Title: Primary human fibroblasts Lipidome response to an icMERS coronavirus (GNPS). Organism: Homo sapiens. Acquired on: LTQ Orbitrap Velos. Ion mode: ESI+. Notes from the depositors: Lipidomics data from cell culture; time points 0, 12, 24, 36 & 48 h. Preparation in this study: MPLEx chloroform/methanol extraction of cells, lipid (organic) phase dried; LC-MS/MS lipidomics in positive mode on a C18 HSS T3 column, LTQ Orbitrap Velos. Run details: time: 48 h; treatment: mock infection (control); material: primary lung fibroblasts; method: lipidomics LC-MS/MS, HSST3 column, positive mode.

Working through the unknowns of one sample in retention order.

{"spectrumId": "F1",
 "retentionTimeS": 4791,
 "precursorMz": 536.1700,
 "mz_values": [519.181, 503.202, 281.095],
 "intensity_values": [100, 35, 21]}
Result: Reads as siloxane background ion. A better scan would help confirm this. Estimated probability 0.93.

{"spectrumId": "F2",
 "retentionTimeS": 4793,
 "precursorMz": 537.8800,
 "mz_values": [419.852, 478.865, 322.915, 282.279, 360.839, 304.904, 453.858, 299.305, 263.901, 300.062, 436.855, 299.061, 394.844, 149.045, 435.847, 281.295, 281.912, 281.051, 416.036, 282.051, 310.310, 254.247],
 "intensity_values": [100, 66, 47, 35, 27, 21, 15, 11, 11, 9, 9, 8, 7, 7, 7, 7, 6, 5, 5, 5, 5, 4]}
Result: Reads as inorganic or metal-containing ion. Estimated probability 0.80.

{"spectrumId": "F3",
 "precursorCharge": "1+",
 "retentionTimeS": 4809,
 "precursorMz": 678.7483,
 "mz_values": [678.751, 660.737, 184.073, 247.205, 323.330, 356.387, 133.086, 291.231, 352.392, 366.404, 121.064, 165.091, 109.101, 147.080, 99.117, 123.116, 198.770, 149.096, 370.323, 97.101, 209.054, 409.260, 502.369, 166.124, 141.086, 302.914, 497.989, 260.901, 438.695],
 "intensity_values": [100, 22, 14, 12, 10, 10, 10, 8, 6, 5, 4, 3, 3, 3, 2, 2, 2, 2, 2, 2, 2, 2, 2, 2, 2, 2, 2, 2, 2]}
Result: Precursor loses H2O to 660.737. Fragments with one fitting formula: 166.124 C10H16NO+, 109.101 C8H13+, 99.117 C7H15+, 97.101 C7H13+.

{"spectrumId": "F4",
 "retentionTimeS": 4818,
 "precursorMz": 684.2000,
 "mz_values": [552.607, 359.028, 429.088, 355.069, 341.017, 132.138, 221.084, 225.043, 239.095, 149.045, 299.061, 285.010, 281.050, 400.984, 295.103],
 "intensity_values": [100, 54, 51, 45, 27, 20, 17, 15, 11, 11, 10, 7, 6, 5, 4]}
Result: Reads as siloxane background ion. Estimated probability 0.95.

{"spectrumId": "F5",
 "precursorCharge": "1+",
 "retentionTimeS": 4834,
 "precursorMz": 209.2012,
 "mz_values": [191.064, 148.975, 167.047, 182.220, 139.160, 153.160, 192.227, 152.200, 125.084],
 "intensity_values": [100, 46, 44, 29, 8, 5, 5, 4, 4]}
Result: Composition C13H25N2+; not identified further. A better scan would help confirm this. Some main peaks are unassigned, so the spectrum may be mixed.

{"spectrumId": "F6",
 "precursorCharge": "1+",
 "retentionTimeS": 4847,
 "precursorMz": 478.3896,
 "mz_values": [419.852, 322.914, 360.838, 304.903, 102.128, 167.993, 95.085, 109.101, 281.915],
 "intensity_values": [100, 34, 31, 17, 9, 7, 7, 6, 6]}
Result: Fragments with one fitting formula: 109.101 C8H13+, 102.128 C6H16N+, 95.085 C7H11+.

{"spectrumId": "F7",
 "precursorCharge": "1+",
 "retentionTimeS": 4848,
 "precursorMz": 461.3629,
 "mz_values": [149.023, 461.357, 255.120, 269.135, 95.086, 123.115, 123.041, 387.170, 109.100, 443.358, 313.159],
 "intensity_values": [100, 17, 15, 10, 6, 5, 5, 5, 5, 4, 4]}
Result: Ion C29H49O4+, likely [M+H]+ of C29H48O4; structure open. Class: Benzene and substituted derivatives. A better scan would help confirm this. Estimated probability 0.89.
Peak formulas, by exact mass: 95.086 C7H11+ | 109.100 C8H13+ | 149.023 C8H5O3+ | 461.357 C29H49O4+ (precursor)
Structure candidates for C29H48O4 [M+H]+, most likely first: 0.15 1-O-decyl 2-O-undecyl benzene-1,2-dicarboxylate, CCCCCCCCCCCOC(=O)c1ccccc1C(=O)OCCCCCCCCCC | 0.11 2-henicosoxycarbonylbenzoic acid, CCCCCCCCCCCCCCCCCCCCCOC(=O)c1ccccc1C(=O)O | 0.74 none of these

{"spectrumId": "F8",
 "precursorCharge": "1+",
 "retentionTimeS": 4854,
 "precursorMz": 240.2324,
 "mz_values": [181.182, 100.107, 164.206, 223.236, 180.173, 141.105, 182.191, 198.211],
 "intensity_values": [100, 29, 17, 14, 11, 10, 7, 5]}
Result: Ion formula probably C15H30NO+. Estimated probability 0.79.
Peak formulas, by exact mass: 180.173 C12H22N+ | 182.191 C12H24N+
Structure candidates for C15H29NO [M+H]+, most likely first: 0.15 1-cyclohexyl-3,3-dimethyl-N-propoxybutan-1-imine, CCCON=C(CC(C)(C)C)C1CCCCC1 | 0.85 none of these

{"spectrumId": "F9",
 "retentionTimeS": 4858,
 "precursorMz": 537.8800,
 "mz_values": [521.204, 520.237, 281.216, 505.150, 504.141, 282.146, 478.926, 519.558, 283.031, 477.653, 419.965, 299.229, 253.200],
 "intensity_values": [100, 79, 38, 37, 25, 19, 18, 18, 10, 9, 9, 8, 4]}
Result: Reads as inorganic or metal-containing ion. A better scan would help confirm this. Estimated probability 0.78.

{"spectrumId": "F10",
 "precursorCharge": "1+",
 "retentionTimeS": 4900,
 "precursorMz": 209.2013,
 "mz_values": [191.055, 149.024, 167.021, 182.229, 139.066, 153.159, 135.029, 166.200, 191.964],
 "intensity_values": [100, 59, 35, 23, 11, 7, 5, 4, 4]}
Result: Composition C13H25N2+; not identified further. A better scan would help confirm this. Some main peaks are unassigned, so the spectrum may be mixed.

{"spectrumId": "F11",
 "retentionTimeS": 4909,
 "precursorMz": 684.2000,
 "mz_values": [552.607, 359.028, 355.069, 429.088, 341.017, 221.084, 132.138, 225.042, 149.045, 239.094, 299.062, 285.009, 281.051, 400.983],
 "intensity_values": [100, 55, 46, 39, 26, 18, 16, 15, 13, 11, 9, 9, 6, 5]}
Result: Reads as siloxane background ion. Estimated probability 0.95.

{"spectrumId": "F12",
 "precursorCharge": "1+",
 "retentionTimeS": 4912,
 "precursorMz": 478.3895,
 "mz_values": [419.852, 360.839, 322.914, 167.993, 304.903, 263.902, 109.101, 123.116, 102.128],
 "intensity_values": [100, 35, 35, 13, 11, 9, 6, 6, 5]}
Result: Ion formula probably C29H52NO4+. A better scan would help confirm this. Some main peaks are unassigned, so the spectrum may be mixed.

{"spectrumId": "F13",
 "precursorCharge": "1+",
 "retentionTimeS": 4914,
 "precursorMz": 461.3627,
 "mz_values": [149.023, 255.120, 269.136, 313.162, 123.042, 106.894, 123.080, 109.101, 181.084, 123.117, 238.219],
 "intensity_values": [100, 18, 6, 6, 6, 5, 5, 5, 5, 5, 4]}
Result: Ion C29H49O4+, likely [M+H]+ of C29H48O4; structure open. Class: Benzene and substituted derivatives. A better scan would help confirm this. Estimated probability 0.88.
Peak formulas, by exact mass: 109.101 C8H13+ | 123.080 C8H11O+ | 123.117 C9H15+ | 149.023 C8H5O3+
Structure candidates for C29H48O4 [M+H]+, most likely first: 0.20 1-O-decyl 2-O-undecyl benzene-1,2-dicarboxylate, CCCCCCCCCCCOC(=O)c1ccccc1C(=O)OCCCCCCCCCC | 0.03 CCCCCCCCCCCCCCOC(=O)c1ccccc1C(=O)OC(C(C)C)C(C)C | 0.03 2-O-heptan-2-yl 1-O-tetradecyl benzene-1,2-dicarboxylate, CCCCCCCCCCCCCCOC(=O)c1ccccc1C(=O)OC(C)CCCCC | 0.74 none of these

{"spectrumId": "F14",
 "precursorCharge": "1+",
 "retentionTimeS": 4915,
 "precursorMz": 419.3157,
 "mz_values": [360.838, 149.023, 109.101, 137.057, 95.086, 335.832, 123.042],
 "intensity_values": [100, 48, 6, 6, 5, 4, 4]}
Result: Ion C26H43O4+, likely [M+H]+ of C26H42O4; structure open. Some main peaks are unassigned, so the spectrum may be mixed.

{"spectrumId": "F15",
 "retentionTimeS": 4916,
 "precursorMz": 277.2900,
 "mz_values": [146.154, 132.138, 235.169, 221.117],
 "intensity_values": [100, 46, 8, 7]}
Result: Unknown.

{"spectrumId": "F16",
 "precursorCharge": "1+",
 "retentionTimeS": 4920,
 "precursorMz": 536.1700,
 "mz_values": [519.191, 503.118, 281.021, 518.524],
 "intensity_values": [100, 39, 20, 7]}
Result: Reads as siloxane background ion. A better scan would help confirm this. Estimated probability 0.93.
